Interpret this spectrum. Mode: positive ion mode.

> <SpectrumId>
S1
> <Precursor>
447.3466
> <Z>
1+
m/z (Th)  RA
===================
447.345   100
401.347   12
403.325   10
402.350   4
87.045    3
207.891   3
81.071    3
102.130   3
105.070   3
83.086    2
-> Small ions: 105.070 C8H9+, 83.086 C6H11+. RT = 355 s

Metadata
Mass spectrometer: Q-Exactive
Study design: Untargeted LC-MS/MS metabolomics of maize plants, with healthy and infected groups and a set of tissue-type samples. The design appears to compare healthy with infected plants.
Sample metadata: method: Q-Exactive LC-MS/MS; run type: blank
Data set: 3D-Maize I
